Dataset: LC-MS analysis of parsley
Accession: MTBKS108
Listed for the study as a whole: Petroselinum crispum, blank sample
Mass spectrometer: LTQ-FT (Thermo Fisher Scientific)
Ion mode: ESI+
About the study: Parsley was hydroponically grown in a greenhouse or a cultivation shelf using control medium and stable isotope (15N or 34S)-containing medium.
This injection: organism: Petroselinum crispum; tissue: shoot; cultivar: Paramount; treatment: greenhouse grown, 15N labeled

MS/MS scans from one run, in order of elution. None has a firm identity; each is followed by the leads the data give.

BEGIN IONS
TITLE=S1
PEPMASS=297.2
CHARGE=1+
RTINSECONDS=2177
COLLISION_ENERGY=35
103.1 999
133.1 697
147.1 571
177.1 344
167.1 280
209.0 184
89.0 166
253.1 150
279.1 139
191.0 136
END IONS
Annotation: Tentative composition C13H29O7+. This spectrum alone may not be enough to confirm it.

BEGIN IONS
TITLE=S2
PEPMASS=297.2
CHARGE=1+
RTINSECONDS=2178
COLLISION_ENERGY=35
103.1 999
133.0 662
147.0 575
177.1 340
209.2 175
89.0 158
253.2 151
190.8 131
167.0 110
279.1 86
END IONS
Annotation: Tentative composition C13H29O7+. This spectrum alone may not be enough to confirm it.

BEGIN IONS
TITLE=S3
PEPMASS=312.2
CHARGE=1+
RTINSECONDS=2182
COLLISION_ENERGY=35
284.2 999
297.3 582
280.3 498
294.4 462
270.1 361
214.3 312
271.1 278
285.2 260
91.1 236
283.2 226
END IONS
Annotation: Tentative composition C12H26NO8+. This spectrum alone may not be enough to confirm it.

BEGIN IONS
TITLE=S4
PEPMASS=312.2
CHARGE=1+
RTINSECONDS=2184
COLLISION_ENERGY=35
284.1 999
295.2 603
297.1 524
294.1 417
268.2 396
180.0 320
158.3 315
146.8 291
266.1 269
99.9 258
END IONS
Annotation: Tentative composition C12H26NO8+. This spectrum alone may not be enough to confirm it.

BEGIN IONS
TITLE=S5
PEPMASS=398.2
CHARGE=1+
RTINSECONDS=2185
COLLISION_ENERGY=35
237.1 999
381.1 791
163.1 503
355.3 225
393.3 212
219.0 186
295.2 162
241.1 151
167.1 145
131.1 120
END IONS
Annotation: Tentative composition C16H32NO10+. This spectrum alone may not be enough to confirm it.

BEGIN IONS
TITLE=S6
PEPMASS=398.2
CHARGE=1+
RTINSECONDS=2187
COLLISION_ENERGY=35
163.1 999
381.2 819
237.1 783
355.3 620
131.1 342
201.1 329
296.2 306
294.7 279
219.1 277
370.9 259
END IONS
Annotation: Tentative composition C16H32NO10+. This spectrum alone may not be enough to confirm it.

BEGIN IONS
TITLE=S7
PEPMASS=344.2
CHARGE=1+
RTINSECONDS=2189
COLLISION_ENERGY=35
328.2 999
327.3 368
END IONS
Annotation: Composition C14H34NO8+; not identified further. This ion alone may not settle the call.

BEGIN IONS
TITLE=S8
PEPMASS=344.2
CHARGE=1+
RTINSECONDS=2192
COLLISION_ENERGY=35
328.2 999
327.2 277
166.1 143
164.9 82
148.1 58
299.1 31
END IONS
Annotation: Composition C14H34NO8+; not identified further. This ion alone may not settle the call.

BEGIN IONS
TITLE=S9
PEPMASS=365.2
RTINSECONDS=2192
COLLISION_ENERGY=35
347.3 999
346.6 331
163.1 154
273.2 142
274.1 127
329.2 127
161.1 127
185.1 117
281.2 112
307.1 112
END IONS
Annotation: Composition C14H30KO8+; not identified further. This ion alone may not settle the call.

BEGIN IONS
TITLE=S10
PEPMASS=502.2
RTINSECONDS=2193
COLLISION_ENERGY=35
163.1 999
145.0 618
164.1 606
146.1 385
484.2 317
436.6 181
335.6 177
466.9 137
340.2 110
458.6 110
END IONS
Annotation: Tentative composition C21H36N5O9+. This spectrum alone may not be enough to confirm it.

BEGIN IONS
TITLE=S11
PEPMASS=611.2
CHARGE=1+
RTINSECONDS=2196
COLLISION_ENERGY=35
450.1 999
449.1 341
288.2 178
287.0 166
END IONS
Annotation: Tentative composition C27H31O16+. This scan alone may not settle the call.

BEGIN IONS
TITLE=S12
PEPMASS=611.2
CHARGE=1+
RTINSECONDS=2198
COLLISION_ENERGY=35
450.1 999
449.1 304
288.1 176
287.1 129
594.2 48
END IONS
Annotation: Tentative composition C27H31O16+. This scan alone may not settle the call.

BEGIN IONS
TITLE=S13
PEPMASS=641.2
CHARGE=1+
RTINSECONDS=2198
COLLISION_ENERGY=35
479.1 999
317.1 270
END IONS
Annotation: [M+H]+ of C28H32O17: Isorhamnetin-3,7-di-O-glucoside, COc1cc(-c2oc3cc(OC4OC(CO)C(O)C(O)C4O)cc(O)c3c(=O)c2OC2OC(CO)C(O)C(O)C2O)ccc1O, or an isomer much like it. This scan alone may not settle the call.

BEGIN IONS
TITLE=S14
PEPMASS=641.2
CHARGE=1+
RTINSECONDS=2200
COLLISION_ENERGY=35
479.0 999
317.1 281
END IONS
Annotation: Composition C28H33O17+; not identified further. This scan alone may not settle the call.

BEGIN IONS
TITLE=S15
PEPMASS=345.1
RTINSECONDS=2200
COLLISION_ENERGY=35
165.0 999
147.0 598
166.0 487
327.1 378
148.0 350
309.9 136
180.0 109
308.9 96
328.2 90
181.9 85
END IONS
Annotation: Composition C15H22NO8+; not identified further. The selected precursor is its M+1 isotope peak.
